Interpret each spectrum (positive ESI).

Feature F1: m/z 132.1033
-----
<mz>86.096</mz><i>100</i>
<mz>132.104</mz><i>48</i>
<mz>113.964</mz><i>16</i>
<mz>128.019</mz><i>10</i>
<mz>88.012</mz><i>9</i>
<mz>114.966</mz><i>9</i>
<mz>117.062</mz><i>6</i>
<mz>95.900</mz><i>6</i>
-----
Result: Likely formula C6H13NO2 ([M+H]+, ion C6H14NO2+). Class: Carboxylic acids and derivatives. This scan alone may not settle the call. tR 118 s.
Chance of each structure for C6H13NO2 [M+H]+: Leucine, CC(C)CC(N)C(=O)O (31%) | none of these (69%)
Peaks: 86.096: C5H12N+ (CH2O2 lost)

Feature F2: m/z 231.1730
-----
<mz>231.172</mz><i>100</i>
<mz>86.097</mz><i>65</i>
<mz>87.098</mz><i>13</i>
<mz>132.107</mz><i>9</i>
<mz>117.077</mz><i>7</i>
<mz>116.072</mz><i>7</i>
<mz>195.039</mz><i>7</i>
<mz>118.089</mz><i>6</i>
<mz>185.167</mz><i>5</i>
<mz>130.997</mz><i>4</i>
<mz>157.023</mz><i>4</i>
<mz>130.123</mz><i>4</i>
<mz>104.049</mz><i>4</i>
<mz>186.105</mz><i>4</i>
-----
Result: Likely formula C11H22N2O3 ([M+H]+, ion C11H23N2O3+). Class: Carboxylic acids and derivatives. tR 114 s.
Peaks: 86.097: C5H12N+ | 104.049: C7H6N+ | 130.123: C7H16NO+ | 231.172: C11H23N2O3+ (precursor)

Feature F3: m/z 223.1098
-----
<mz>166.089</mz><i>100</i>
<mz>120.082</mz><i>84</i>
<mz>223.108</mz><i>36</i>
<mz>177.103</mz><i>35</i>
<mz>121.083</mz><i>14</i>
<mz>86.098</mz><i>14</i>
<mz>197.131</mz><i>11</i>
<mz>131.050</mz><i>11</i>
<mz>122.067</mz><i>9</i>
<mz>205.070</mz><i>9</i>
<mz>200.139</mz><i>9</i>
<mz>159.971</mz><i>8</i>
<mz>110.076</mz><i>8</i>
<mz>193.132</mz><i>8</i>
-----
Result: Tentatively Glycyl-phenylalanine, NCC(=O)NC(Cc1ccccc1)C(=O)O or a related isomer (C11H14N2O3, [M+H]+). Class: Carboxylic acids and derivatives. tR 111 s.
Chance of each structure for C11H14N2O3 [M+H]+: Glycyl-phenylalanine, NCC(=O)NC(Cc1ccccc1)C(=O)O (58%) | none of these (42%)
Peaks: 86.098: C5H12N+ | 120.082: C8H10N+ | 131.050: C9H7O+ (C2H8N2O2 lost) | 177.103: C10H13N2O+ (CH2O2 lost) | 223.108: C11H15N2O3+ (precursor)

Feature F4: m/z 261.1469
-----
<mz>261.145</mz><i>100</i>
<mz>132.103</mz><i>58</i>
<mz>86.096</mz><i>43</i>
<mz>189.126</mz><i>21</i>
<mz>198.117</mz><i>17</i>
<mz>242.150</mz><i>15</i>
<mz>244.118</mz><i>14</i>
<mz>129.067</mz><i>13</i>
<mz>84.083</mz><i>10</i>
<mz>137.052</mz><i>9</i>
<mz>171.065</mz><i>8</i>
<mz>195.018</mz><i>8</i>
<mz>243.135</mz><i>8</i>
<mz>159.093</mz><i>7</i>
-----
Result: Tentatively gamma-Glutamylleucine, CC(C)CC(NC(=O)CCC(N)C(=O)O)C(=O)O or a related isomer (C11H20N2O5, [M+H]+). Class: Carboxylic acids and derivatives. tR 112 s.
Chance of each structure for C11H20N2O5 [M+H]+: gamma-Glutamylleucine, CC(C)CC(NC(=O)CCC(N)C(=O)O)C(=O)O (42%) | gamma-Glu-Ile, CCC(C)C(NC(=O)CCC(N)C(=O)O)C(=O)O (25%) | 2-[[(4S)-4-amino-4-carboxybutanoyl]amino]hexanoic acid, CCCCC(NC(=O)CCC(N)C(=O)O)C(=O)O (5%) | none of these (28%)
Peaks: 86.096: C5H12N+ | 129.067: C5H9N2O2+ | 132.103: C6H14NO2+ | 159.093: C10H11N2+ | 171.065: C8H11O4+ (C3H10N2O lost) | 243.135: C11H19N2O4+ (H2O lost) | 244.118: C11H18NO5+ (NH3 lost) | 261.145: C11H21N2O5+ (precursor)

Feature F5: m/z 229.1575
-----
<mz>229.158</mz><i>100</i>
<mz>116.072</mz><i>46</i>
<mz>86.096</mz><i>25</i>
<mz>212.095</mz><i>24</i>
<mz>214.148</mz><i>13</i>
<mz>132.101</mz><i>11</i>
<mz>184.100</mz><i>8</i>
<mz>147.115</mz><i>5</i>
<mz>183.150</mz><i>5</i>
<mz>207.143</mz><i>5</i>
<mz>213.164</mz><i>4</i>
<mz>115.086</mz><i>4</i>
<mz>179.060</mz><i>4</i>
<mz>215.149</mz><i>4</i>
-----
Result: Neutral losses: C2H7N to 184.100, CH2O2 to 183.150. Low-mass fragments fit 116.072 C5H10NO2+. No confident formula. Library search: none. tR 119 s.

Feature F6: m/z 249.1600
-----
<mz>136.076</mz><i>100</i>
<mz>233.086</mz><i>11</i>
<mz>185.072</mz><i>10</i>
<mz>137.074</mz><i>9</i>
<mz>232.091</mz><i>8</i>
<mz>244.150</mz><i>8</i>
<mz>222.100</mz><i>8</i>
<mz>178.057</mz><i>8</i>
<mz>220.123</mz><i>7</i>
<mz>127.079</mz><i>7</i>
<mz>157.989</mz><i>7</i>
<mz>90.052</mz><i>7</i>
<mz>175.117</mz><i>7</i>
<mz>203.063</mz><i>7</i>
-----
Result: Best ion formula, uncertain: C14H21N2O2+. tR 116 s.
Peaks: 136.076: C8H10NO+

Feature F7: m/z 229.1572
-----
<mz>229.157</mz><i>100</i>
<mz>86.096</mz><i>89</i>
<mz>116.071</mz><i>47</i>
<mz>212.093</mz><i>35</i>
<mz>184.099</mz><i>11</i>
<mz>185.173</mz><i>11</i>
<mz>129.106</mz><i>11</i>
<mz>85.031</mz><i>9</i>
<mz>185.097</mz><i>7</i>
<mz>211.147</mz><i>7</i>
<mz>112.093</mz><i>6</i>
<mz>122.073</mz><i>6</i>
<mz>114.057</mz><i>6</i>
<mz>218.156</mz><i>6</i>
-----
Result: Likely formula C11H20N2O3 ([M+H]+, ion C11H21N2O3+). Class: Carboxylic acids and derivatives. This scan alone may not settle the call. tR 108 s.
Chance of each structure for C11H20N2O3 [M+H]+: H-Ile-Pro-OH, CCC(C)C(N)C(=O)N1CCCC1C(=O)O (9%) | Leucylproline, CC(C)CC(N)C(=O)N1CCCC1C(=O)O (5%) | none of these (86%)
Peaks: 86.096: C5H12N+ | 116.071: C5H10NO2+ | 229.157: C11H21N2O3+ (precursor)

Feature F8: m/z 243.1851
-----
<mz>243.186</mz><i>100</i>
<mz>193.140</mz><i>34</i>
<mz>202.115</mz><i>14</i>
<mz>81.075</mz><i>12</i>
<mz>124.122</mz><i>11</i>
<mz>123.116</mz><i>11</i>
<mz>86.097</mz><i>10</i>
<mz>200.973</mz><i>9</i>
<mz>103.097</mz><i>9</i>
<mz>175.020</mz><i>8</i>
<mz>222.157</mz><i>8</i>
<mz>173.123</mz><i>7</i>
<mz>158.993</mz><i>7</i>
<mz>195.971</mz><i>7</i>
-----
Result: Low-mass fragments fit 86.097 C5H12N+. Possible markers: 86.097 (leucine or isoleucine immonium). No confident formula. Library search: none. tR 118 s.

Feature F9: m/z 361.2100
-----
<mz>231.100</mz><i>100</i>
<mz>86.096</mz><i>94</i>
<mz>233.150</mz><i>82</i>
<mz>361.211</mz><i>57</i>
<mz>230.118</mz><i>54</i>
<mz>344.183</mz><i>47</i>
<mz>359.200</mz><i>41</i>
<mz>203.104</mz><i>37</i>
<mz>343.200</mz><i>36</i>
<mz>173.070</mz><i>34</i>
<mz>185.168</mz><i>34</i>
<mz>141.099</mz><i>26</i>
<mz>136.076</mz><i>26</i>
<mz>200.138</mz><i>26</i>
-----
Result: Best ion formula, uncertain: C15H29N4O6+. The call may need more than this one scan. tR 115 s.
Chance of each structure for C15H28N4O6 [M+H]+: Thr-Gln-Leu, CC(C)CC(NC(=O)C(CCC(N)=O)NC(=O)C(N)C(C)O)C(=O)O (8%) | Thr-Gln-Ile, CCC(C)C(NC(=O)C(CCC(N)=O)NC(=O)C(N)C(C)O)C(=O)O (4%) | none of these (88%)
Peaks: 86.096: C5H12N+ | 136.076: C8H10NO+ | 173.070: C10H9N2O+ | 200.138: C9H18N3O2+ | 203.104: C8H15N2O4+ | 230.118: C14H16NO2+ | 233.150: C10H21N2O4+ | 343.200: C15H27N4O5+ (H2O lost) | 344.183: C15H26N3O6+ (NH3 lost) | 361.211: C15H29N4O6+ (precursor)

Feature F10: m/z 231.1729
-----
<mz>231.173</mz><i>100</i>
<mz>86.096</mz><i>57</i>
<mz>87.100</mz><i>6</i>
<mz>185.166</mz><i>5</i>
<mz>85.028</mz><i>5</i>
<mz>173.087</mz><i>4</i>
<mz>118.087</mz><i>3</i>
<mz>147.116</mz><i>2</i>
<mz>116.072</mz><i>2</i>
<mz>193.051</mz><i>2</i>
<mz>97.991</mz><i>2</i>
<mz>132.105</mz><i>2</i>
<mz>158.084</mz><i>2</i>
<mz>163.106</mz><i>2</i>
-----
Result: Formula candidates: C11H23N2O3+ (score 0.23, explains 55%). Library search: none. tR 110 s.

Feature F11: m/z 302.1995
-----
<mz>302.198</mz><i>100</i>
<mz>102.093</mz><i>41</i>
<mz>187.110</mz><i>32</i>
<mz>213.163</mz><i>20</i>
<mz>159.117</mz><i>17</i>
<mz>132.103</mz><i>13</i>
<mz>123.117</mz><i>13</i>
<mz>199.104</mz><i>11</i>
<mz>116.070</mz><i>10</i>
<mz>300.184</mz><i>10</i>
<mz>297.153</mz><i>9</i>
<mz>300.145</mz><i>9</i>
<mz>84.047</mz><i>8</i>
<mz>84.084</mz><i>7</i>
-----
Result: Low-mass fragments fit 102.093 C5H12NO+. No confident formula. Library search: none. tR 113 s.

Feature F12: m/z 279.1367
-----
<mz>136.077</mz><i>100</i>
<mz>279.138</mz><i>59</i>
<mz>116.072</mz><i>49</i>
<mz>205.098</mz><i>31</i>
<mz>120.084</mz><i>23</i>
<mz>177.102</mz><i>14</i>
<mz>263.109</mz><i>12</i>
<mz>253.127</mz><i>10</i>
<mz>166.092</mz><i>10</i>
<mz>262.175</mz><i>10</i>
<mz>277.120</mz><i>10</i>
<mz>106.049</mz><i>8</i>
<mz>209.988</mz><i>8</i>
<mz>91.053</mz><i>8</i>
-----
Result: Low-mass fragments fit 116.072 C5H10NO2+, 106.049 C3H8NO3+. No confident formula. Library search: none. tR 110 s.

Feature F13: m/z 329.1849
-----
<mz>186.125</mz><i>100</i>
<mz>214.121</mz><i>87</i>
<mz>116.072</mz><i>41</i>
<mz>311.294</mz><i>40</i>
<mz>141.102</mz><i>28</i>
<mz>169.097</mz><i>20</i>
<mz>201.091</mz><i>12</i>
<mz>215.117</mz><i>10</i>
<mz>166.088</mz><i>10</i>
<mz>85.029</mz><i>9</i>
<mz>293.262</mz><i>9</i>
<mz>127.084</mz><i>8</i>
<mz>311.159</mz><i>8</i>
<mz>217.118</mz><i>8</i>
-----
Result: Best ion formula, uncertain: C14H25N4O5+. This scan alone may not settle the call. tR 108 s.
Chance of each structure for C14H24N4O5 [M+H]+: Asn-Val-Pro, CC(C)C(NC(=O)C(N)CC(N)=O)C(=O)N1CCCC1C(=O)O (12%) | none of these (88%)
Peaks: 85.029: C4H5O2+ | 116.072: C5H10NO2+ | 141.102: C7H13N2O+ | 169.097: C8H13N2O2+ | 215.117: C13H15N2O+ | 217.118: C9H17N2O4+

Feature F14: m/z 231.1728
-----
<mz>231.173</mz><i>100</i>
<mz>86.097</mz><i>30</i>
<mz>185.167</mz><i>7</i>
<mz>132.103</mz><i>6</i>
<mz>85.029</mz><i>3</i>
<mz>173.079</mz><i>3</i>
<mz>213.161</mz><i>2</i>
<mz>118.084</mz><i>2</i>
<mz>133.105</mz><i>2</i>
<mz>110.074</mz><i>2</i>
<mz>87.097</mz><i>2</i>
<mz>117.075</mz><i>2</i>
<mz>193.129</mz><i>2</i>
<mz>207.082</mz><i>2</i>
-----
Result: Likely formula C11H22N2O3 ([M+H]+, ion C11H23N2O3+). Class: Carboxylic acids and derivatives. tR 111 s.
Peaks: 85.029: C4H5O2+ | 86.097: C5H12N+ | 132.103: C6H14NO2+ (C5H9NO lost) | 185.167: C10H21N2O+ (CH2O2 lost) | 213.161: C11H21N2O2+ (H2O lost) | 231.173: C11H23N2O3+ (precursor)

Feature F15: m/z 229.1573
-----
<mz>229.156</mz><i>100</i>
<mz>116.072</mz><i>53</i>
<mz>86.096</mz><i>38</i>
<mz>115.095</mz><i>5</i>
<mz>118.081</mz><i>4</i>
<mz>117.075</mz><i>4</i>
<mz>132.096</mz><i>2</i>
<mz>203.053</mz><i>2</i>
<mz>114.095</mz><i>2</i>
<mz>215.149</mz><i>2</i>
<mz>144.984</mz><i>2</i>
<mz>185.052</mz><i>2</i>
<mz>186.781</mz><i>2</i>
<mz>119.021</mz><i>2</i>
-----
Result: Best ion formula, uncertain: C11H21N2O3+. Class: Carboxylic acids and derivatives. tR 115 s.
Chance of each structure for C11H20N2O3 [M+H]+: H-Ile-Pro-OH, CCC(C)C(N)C(=O)N1CCCC1C(=O)O (15%) | Leucylproline, CC(C)CC(N)C(=O)N1CCCC1C(=O)O (7%) | none of these (78%)
Peaks: 86.096: C5H12N+ | 116.072: C5H10NO2+ | 229.156: C11H21N2O3+ (precursor)

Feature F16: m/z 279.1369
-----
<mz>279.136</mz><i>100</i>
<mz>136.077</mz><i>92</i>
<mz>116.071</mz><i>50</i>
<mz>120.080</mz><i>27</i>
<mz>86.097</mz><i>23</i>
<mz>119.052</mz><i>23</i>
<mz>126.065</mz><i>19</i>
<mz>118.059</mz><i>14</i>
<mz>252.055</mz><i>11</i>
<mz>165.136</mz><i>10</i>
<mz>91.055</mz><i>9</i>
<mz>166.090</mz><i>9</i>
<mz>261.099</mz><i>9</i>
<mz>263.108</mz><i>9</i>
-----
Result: Likely formula C14H18N2O4 ([M+H]+, ion C14H19N2O4+). Class: Carboxylic acids and derivatives. This scan alone may not settle the call. tR 108 s.
Peaks: 86.097: C5H12N+ | 91.055: C7H7+ | 116.071: C5H10NO2+ | 120.080: C8H10N+ | 136.077: C8H10NO+ | 279.136: C14H19N2O4+ (precursor)

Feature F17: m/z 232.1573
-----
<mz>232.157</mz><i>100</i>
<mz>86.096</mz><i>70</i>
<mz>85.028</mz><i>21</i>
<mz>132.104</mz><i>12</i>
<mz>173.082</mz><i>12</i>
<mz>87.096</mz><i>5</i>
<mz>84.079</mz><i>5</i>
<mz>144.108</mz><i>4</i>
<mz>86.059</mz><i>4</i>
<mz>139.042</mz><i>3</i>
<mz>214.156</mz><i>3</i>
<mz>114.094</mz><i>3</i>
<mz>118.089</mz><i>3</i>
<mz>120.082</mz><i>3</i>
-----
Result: Ion formula C11H22NO4+; adduct and structure open. This scan alone may not settle the call. tR 108 s.
Peaks: 85.028: C4H5O2+ | 86.059: C4H8NO+ | 86.096: C5H12N+ | 173.082: C8H13O4+ (C3H9N lost) | 232.157: C11H22NO4+ (precursor)

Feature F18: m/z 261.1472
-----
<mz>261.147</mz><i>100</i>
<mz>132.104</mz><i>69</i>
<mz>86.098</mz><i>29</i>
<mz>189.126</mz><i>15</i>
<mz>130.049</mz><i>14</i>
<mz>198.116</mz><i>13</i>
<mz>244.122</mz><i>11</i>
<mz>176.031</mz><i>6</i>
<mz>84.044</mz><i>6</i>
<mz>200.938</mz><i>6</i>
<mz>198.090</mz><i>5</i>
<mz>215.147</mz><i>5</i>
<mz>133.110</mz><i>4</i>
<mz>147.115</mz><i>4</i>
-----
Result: Ion formula C11H21N2O5+; adduct and structure open. tR 113 s.

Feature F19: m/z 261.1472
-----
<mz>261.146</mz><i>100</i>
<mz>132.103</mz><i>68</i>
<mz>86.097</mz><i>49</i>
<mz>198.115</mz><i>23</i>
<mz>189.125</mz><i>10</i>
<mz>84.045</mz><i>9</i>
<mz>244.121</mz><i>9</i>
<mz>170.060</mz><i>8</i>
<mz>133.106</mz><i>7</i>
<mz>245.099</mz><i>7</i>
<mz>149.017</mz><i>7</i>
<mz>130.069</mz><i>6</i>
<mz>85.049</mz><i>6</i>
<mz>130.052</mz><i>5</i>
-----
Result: Tentatively gamma-Glutamylleucine, CC(C)CC(NC(=O)CCC(N)C(=O)O)C(=O)O or a related isomer (C11H20N2O5, [M+H]+). Class: Carboxylic acids and derivatives. tR 114 s.
Chance of each structure for C11H20N2O5 [M+H]+: gamma-Glutamylleucine, CC(C)CC(NC(=O)CCC(N)C(=O)O)C(=O)O (51%) | gamma-Glu-Ile, CCC(C)C(NC(=O)CCC(N)C(=O)O)C(=O)O (14%) | none of these (35%)
Peaks: 84.045: C4H6NO+ | 86.097: C5H12N+ | 132.103: C6H14NO2+ | 149.017: C3H5N2O5+ | 189.125: C8H17N2O3+ (C3H4O2 lost) | 261.146: C11H21N2O5+ (precursor)

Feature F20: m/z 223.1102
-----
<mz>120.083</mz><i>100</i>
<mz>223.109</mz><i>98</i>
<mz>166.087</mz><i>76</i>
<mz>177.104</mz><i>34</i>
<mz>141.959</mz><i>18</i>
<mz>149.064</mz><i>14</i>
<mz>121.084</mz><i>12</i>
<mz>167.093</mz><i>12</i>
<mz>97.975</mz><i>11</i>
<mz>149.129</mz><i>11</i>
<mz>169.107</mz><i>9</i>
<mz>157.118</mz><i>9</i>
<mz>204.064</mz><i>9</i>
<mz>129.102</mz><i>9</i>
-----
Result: Ion formula C11H15N2O3+; adduct and structure open. This scan alone may not settle the call. tR 110 s.

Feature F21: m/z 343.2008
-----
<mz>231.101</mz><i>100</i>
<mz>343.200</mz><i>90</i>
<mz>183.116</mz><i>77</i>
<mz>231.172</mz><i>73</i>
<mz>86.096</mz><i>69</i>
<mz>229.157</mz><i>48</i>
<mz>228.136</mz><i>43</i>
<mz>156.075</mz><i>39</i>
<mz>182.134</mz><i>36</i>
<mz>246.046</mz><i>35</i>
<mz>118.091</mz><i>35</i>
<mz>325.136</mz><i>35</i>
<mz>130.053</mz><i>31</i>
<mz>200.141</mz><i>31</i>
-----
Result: Best ion formula, uncertain: C15H27N4O5+. This scan alone may not settle the call. tR 112 s.
Peaks: 86.096: C5H12N+ | 231.172: C11H23N2O3+ | 343.200: C15H27N4O5+ (precursor)

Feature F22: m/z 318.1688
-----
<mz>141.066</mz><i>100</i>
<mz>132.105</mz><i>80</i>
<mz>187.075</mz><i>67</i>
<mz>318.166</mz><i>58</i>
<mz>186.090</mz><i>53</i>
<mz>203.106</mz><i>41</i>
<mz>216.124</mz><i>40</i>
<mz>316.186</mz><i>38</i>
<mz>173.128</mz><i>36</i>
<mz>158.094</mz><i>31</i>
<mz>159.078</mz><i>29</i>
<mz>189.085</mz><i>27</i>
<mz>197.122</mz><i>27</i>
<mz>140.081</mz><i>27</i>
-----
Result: Likely formula C13H23N3O6 ([M+H]+, ion C13H24N3O6+). This scan alone may not settle the call. tR 110 s.
Peaks: 140.081: C6H10N3O+ | 141.066: C6H9N2O2+ | 159.078: C6H11N2O3+ | 173.128: C8H17N2O2+ | 186.090: C12H12NO+ | 187.075: C12H11O2+ | 189.085: C7H13N2O4+ | 216.124: C10H18NO4+ | 318.166: C13H24N3O6+ (precursor)

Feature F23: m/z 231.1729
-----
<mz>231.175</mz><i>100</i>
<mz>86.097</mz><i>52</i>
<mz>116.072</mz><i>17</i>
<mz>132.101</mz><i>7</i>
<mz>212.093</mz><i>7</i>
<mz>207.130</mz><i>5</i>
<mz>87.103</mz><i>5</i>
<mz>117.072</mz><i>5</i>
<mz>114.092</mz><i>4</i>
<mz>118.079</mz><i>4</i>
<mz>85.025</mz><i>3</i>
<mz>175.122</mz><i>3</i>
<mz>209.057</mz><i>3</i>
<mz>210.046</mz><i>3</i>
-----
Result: Low-mass fragments fit 116.072 C5H10NO2+, 86.097 C5H12N+. Possible markers: 86.097 (leucine or isoleucine immonium). No confident formula. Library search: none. tR 113 s.

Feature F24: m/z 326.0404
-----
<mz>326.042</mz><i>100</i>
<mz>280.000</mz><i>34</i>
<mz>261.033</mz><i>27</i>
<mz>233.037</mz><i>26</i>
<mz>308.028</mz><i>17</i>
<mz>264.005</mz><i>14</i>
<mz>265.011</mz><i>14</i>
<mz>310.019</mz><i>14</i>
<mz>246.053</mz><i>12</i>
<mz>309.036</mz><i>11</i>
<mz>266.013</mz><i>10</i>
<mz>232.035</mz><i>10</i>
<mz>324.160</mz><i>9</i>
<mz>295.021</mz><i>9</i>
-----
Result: Neutral losses: H2O to 308.028. No confident formula. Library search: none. tR 120 s.

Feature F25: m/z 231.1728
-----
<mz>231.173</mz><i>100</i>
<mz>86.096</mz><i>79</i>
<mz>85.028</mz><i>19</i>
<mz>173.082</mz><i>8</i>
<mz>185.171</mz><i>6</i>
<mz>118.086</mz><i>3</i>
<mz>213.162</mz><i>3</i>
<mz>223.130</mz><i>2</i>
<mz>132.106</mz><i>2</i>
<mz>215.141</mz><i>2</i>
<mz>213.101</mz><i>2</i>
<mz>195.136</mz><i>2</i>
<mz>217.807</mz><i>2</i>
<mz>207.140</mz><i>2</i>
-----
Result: Likely formula C11H22N2O3 ([M+H]+, ion C11H23N2O3+). Class: Carboxylic acids and derivatives. This scan alone may not settle the call. tR 109 s.
Peaks: 85.028: C4H5O2+ | 86.096: C5H12N+ | 118.086: C5H12NO2+ | 231.173: C11H23N2O3+ (precursor)

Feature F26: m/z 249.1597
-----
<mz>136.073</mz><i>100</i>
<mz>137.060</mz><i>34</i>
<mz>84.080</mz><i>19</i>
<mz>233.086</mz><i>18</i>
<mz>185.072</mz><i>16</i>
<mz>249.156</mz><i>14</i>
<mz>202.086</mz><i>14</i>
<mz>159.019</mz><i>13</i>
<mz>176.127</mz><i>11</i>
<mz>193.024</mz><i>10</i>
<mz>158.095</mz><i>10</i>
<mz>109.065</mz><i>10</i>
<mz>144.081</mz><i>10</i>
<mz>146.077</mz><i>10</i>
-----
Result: Neutral losses: C3H9NO2 to 158.095. Low-mass fragments fit 84.080 C5H10N+. Possible markers: 84.080 (lysine or pipecolate immonium). No confident formula. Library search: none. tR 117 s.

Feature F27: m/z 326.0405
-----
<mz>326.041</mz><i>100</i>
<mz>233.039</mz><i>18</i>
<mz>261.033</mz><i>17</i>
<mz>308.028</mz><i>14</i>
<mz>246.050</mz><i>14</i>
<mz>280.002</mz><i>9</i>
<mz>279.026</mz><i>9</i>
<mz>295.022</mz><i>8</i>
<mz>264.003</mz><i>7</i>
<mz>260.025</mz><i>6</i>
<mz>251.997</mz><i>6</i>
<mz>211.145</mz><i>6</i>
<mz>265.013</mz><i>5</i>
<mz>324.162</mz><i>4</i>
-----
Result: Likely Urothion, CSc1c(C(O)CO)sc2nc3nc(N)[nH]c(=O)c3nc12 (C11H11N5O3S2, [M+H]+). tR 121 s.

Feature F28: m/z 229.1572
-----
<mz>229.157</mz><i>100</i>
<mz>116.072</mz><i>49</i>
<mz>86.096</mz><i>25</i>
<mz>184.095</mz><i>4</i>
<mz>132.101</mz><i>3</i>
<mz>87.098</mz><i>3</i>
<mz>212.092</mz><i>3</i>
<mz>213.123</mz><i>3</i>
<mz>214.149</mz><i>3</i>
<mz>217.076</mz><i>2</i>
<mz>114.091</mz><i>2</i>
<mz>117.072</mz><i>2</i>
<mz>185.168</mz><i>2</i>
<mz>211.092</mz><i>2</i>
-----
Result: Likely formula C11H20N2O3 ([M+H]+, ion C11H21N2O3+). tR 117 s.
Chance of each structure for C11H20N2O3 [M+H]+: H-Ile-Pro-OH, CCC(C)C(N)C(=O)N1CCCC1C(=O)O (14%) | Leucylproline, CC(C)CC(N)C(=O)N1CCCC1C(=O)O (10%) | none of these (76%)
Peaks: 86.096: C5H12N+ | 116.072: C5H10NO2+ | 132.101: C6H14NO2+ (C5H7NO lost) | 184.095: C9H14NO3+ (C2H7N lost) | 213.123: C10H17N2O3+ (CH4 lost) | 229.157: C11H21N2O3+ (precursor)

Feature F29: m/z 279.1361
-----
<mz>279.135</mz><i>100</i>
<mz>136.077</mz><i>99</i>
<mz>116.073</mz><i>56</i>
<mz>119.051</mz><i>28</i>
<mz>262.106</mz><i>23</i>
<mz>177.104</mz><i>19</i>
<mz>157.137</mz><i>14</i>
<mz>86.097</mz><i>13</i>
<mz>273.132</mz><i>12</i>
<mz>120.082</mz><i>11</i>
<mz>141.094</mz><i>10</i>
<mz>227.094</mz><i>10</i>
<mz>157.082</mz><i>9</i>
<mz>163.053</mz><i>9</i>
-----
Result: Tentatively tyrosyl-proline, NC(Cc1ccc(O)cc1)C(=O)N1CCCC1C(=O)O or a related isomer (C14H18N2O4, [M+H]+). Class: Carboxylic acids and derivatives. tR 109 s.
Chance of each structure for C14H18N2O4 [M+H]+: tyrosyl-proline, NC(Cc1ccc(O)cc1)C(=O)N1CCCC1C(=O)O (42%) | none of these (58%)
Peaks: 86.097: C5H12N+ | 120.082: C8H10N+ | 136.077: C8H10NO+ | 163.053: C13H7+ | 177.104: C10H13N2O+ | 262.106: C14H16NO4+ (NH3 lost) | 279.135: C14H19N2O4+ (precursor)

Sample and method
Species: Mus musculus
Acquired on: maXis
Preparation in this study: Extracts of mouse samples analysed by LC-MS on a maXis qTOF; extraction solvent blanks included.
Model: MUP-uPA
Genotype: Cd8a knockout
Data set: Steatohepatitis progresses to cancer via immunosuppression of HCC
Keywords: HCC, NAFLD, NASH
Repository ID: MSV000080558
